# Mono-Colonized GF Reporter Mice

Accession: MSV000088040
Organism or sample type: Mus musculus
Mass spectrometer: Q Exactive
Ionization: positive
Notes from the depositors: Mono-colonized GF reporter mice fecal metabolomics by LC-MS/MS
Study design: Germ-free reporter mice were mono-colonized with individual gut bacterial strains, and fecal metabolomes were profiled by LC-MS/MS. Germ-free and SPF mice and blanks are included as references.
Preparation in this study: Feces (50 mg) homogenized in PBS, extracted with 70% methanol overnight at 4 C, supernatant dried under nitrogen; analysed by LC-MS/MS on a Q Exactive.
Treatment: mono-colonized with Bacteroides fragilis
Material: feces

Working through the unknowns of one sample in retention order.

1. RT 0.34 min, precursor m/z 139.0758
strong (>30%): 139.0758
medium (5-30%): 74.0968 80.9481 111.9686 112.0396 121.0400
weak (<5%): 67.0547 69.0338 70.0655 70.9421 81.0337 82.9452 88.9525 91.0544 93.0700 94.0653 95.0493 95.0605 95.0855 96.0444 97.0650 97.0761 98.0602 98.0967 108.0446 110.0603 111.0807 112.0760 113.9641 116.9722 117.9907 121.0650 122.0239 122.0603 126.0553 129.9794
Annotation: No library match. No formula scored well. Mass differences fit H2O to 121.0650, CO to 111.0807, C2H2O to 97.0650, CH2O2 to 93.0700. Fragments with one fitting formula: 121.0650 C8H9O+, 111.0807 C7H11O+, 110.0603 C6H8NO+, 108.0446 C6H6NO+, 98.0602 C5H8NO+, 97.0761 C5H9N2+, 97.0650 C6H9O+, 96.0444 C5H6NO+, 95.0855 C7H11+, 95.0605 C5H7N2+, 95.0493 C6H7O+, 94.0653 C6H8N+, 93.0700 C7H9+, 91.0544 C7H7+, 81.0337 C5H5O+, 74.0968 C4H12N+, 70.0655 C4H8N+, 69.0338 C4H5O+, 67.0547 C5H7+. Often a marker: 70.0655 (proline immonium); isomers are possible.

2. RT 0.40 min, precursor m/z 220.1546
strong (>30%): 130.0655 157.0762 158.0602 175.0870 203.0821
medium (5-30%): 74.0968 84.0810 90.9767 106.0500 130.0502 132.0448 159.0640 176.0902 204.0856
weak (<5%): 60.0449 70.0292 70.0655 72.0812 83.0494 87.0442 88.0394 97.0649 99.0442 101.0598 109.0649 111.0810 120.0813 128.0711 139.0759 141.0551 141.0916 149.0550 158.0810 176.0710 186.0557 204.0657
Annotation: Ion formula C10H22NO4+; adduct and structure open. A better scan would help confirm this. Much of the strong signal is not assigned to this ion.

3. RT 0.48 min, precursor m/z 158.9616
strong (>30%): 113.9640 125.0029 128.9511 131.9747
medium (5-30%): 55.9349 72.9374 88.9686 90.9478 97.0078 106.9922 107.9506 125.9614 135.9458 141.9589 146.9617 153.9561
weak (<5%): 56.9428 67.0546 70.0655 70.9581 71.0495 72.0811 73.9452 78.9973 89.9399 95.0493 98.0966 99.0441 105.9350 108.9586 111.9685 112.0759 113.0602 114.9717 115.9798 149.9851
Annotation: Reads as inorganic or metal-containing ion. Estimated probability 0.80.

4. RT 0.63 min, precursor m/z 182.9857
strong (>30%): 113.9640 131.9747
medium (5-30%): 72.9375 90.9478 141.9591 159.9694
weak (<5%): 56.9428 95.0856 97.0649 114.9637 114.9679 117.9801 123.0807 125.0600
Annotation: Reads as inorganic or metal-containing ion. Estimated probability 0.80.

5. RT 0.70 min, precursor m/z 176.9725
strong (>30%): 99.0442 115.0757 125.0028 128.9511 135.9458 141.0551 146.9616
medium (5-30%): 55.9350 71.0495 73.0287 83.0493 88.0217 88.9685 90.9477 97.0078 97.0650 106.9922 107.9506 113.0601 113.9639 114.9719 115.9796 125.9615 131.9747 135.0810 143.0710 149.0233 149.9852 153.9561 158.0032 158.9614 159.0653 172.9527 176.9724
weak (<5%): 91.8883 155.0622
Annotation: Reads as inorganic or metal-containing ion. A better scan would help confirm this. Estimated probability 0.78.

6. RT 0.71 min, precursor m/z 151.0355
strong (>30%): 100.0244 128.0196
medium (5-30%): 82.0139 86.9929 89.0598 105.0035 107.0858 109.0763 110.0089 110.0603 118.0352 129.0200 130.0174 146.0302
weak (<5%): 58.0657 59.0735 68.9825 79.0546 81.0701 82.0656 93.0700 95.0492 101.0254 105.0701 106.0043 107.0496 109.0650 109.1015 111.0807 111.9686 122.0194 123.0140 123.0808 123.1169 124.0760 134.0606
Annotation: Probably not a sample metabolite as such: magnesium adduct ion, MgC5H7N2O2+. Estimated probability 0.79.

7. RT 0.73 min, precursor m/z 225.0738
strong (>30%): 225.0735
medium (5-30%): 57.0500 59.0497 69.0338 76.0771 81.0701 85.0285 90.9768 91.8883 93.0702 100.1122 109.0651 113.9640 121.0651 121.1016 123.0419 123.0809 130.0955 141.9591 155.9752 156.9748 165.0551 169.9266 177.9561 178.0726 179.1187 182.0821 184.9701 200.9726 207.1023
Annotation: Ion formula C9H14NaO5+; adduct and structure open. This ion alone may not settle the call.

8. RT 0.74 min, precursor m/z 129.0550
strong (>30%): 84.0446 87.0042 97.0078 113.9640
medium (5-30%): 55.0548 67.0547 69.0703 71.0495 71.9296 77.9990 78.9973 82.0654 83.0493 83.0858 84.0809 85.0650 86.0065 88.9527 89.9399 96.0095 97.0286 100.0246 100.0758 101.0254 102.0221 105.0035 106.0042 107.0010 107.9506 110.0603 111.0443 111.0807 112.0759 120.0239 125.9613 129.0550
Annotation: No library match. No formula scored well. Mass differences fit H2O to 111.0443, CO2 to 85.0650, CH2O2 to 83.0493, C2H2O3 to 55.0548. Fragments with one fitting formula: 111.0443 C6H7O2+, 97.0286 C5H5O2+, 85.0650 C5H9O+, 84.0446 C4H6NO+, 83.0493 C5H7O+, 71.0495 C4H7O+, 69.0703 C5H9+, 67.0547 C5H7+, 55.0548 C4H7+. Often a marker: 84.0446 (glutamate or glutamine fragment); isomers are possible.
